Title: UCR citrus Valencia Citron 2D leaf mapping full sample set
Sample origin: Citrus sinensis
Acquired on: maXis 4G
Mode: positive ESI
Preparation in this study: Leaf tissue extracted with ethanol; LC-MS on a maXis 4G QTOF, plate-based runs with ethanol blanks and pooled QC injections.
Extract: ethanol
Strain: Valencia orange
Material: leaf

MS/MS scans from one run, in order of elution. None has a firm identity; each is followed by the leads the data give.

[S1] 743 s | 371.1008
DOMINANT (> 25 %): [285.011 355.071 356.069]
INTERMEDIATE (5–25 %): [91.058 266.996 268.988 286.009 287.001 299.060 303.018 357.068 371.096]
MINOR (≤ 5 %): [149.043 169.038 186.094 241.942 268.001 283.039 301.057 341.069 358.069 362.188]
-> Reads as siloxane background ion.

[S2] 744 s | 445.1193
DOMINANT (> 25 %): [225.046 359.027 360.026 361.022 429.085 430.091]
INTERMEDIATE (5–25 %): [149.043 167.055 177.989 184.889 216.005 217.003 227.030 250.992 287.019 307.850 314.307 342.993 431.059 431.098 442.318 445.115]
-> Reads as siloxane background ion. This scan alone may not settle the call.

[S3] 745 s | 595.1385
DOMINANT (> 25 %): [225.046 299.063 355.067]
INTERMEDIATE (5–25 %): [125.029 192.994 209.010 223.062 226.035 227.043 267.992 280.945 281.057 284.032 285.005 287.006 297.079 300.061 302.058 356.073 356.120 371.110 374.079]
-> Reads as siloxane background ion. This scan alone may not settle the call.

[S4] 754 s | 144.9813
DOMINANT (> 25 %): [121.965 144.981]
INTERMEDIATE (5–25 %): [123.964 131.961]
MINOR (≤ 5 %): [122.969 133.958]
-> Reads as inorganic or metal-containing ion.

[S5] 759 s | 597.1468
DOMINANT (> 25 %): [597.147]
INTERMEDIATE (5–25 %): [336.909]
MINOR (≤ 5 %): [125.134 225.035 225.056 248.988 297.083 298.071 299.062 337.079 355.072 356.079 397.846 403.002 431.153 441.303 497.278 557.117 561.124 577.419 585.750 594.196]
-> Reads as siloxane background ion. This scan alone may not settle the call.

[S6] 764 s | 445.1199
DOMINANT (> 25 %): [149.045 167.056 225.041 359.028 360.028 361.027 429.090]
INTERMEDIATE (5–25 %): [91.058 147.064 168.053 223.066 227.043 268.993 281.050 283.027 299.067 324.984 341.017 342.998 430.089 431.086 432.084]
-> Reads as siloxane background ion.

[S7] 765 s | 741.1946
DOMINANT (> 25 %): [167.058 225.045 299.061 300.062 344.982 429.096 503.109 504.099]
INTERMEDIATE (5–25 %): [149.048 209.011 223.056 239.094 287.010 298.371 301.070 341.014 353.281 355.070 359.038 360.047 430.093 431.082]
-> Reads as siloxane background ion. This scan alone may not settle the call.

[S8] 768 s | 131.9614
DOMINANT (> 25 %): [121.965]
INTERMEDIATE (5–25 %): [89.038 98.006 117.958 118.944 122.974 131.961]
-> Reads as inorganic or metal-containing ion. This scan alone may not settle the call.
